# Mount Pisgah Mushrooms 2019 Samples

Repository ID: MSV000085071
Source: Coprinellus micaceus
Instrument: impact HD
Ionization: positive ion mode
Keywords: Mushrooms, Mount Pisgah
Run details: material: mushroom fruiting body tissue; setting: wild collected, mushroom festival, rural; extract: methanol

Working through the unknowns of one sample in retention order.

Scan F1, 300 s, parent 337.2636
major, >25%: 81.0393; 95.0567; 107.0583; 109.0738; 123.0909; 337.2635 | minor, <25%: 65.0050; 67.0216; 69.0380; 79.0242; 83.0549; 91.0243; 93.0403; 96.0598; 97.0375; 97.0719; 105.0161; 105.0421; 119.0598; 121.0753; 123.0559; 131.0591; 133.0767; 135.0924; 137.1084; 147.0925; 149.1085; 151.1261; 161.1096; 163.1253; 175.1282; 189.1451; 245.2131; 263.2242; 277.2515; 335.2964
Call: Low-mass fragments fit 123.0909 C7H11N2+, 121.0753 C7H9N2+, 119.0598 C7H7N2+. No formula scored well. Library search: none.

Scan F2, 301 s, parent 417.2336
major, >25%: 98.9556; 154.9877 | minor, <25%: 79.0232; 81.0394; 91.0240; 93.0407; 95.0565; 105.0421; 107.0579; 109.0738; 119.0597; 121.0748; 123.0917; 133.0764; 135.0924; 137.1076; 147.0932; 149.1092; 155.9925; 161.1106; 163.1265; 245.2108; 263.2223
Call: Low-mass fragments fit 133.0764 C8H9N2+, 123.0917 C7H11N2+, 119.0597 C7H7N2+. No formula scored well. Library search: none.

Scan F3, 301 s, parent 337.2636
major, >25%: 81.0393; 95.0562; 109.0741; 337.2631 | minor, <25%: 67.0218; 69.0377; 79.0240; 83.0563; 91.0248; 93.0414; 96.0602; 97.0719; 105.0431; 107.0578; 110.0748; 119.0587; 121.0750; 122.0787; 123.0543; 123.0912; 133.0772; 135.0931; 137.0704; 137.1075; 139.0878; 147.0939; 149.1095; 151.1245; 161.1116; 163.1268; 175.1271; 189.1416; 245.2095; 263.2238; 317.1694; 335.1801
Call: Low-mass fragments fit 137.1075 C8H13N2+, 123.0912 C7H11N2+. No formula scored well. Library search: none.

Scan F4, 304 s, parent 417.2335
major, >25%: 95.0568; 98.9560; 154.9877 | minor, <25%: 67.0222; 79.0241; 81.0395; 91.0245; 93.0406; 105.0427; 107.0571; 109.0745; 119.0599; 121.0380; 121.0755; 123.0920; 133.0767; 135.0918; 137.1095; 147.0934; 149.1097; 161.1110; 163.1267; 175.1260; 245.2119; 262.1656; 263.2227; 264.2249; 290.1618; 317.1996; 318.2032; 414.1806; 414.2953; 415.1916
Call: Low-mass fragments fit 123.0920 C7H11N2+, 121.0755 C7H9N2+, 119.0599 C7H7N2+. No formula scored well. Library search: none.

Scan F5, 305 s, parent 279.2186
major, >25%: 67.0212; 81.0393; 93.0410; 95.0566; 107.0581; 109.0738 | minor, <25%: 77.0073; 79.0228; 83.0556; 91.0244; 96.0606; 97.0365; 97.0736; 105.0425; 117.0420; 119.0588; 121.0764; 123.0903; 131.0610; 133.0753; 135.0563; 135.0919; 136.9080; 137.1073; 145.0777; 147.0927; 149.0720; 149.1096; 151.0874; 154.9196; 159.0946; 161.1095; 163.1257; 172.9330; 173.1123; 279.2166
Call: Low-mass fragments fit 135.0919 C8H11N2+, 133.0753 C8H9N2+, 121.0764 C7H9N2+. No formula scored well. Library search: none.

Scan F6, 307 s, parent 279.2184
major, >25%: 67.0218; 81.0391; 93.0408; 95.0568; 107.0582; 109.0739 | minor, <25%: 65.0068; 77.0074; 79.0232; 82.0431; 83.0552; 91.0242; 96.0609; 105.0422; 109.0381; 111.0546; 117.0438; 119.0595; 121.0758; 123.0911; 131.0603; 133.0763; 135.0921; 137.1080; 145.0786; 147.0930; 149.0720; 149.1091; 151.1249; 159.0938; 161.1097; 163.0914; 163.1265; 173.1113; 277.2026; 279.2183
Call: Low-mass fragments fit 135.0921 C8H11N2+, 133.0763 C8H9N2+, 121.0758 C7H9N2+. No formula scored well. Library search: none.

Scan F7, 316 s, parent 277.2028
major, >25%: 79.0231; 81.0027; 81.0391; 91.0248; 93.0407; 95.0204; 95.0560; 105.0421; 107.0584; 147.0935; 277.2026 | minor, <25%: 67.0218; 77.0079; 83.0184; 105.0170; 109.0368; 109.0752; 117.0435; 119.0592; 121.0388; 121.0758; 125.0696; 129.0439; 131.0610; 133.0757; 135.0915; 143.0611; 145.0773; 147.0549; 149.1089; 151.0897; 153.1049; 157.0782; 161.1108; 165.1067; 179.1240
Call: Low-mass fragments fit 133.0757 C8H9N2+, 121.0758 C7H9N2+, 109.0752 C6H9N2+. No formula scored well. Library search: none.

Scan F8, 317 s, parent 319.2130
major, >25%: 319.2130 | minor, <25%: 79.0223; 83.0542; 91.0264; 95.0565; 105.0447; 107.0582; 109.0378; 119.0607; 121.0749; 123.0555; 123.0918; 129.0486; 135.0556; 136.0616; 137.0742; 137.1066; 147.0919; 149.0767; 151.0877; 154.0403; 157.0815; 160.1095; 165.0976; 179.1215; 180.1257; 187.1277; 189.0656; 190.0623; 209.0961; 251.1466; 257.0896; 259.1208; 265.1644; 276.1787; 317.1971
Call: Low-mass fragments fit 147.0919 C9H11N2+, 123.0555 C6H7N2O+, 119.0607 C7H7N2+. No formula scored well. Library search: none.

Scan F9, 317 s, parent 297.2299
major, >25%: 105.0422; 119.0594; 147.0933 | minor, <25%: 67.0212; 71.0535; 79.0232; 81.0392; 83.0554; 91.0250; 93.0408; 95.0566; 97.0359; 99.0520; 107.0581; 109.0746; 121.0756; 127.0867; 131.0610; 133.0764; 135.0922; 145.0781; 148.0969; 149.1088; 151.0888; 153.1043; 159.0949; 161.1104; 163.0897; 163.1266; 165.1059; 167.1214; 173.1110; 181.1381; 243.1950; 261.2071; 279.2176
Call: Low-mass fragments fit 133.0764 C8H9N2+, 127.0867 C6H11N2O+, 121.0756 C7H9N2+. No formula scored well. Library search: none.

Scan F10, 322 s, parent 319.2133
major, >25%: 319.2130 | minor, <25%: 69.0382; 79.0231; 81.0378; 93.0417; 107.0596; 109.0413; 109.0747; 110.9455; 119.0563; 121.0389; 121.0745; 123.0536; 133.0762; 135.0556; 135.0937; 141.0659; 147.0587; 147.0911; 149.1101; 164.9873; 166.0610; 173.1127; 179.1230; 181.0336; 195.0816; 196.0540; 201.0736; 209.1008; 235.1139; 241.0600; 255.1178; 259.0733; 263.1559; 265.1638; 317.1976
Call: Low-mass fragments fit 147.0911 C9H11N2+, 141.0659 C6H9N2O2+, 133.0762 C8H9N2+. No formula scored well. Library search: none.

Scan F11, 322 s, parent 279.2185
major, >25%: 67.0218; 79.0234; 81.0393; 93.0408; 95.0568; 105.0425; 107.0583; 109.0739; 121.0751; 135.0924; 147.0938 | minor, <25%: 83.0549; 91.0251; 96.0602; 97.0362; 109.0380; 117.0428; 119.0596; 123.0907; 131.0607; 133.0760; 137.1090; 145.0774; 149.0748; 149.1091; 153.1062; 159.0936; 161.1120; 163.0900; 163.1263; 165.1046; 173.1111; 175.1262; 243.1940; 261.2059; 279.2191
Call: Low-mass fragments fit 133.0760 C8H9N2+, 119.0596 C7H7N2+. No formula scored well. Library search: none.

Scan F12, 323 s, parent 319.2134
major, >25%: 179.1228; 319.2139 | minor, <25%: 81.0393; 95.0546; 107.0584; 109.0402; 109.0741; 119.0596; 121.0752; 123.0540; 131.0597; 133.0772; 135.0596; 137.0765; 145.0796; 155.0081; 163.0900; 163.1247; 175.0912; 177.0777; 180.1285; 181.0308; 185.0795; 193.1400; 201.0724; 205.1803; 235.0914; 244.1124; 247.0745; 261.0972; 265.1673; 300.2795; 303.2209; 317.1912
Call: Low-mass fragments fit 131.0597 C8H7N2+, 121.0752 C7H9N2+, 119.0596 C7H7N2+. No formula scored well. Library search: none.

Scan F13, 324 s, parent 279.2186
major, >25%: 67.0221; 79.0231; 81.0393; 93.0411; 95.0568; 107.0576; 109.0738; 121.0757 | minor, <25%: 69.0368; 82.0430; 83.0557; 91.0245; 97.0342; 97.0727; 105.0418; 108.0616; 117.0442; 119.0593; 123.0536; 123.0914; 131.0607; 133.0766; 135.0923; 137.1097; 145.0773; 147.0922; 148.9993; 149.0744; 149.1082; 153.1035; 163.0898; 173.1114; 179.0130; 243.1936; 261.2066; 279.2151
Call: Low-mass fragments fit 123.0914 C7H11N2+, 121.0757 C7H9N2+. No formula scored well. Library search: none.

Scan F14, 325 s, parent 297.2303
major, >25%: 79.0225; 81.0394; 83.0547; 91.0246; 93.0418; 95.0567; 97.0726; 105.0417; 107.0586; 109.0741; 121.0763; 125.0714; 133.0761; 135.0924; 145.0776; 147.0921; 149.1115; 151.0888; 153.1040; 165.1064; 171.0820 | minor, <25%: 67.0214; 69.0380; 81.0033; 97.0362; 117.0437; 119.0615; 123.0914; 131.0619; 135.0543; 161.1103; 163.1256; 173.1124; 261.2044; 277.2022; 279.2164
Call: Low-mass fragments fit 147.0921 C9H11N2+, 133.0761 C8H9N2+, 125.0714 C6H9N2O+. No formula scored well. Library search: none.

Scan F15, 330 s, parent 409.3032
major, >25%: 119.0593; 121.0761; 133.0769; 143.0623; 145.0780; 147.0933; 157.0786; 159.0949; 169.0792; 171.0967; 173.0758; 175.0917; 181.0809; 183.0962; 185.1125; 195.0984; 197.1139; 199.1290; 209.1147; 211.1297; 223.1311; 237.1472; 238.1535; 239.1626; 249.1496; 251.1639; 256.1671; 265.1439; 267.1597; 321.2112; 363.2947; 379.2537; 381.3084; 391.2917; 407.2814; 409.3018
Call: Losses from the precursor: H2O to 391.2917, CO to 381.3084. Low-mass fragments fit 121.0761 C7H9N2+. No formula scored well. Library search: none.

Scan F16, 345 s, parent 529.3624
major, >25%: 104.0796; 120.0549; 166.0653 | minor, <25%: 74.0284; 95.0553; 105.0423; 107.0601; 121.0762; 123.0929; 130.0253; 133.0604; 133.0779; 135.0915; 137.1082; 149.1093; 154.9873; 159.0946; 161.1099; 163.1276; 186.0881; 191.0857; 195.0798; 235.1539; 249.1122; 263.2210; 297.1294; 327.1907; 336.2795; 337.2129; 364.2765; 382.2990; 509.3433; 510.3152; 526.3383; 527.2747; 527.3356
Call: Low-mass fragments fit 135.0915 C8H11N2+, 121.0762 C7H9N2+, 120.0549 C6H6N3+. No formula scored well. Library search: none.
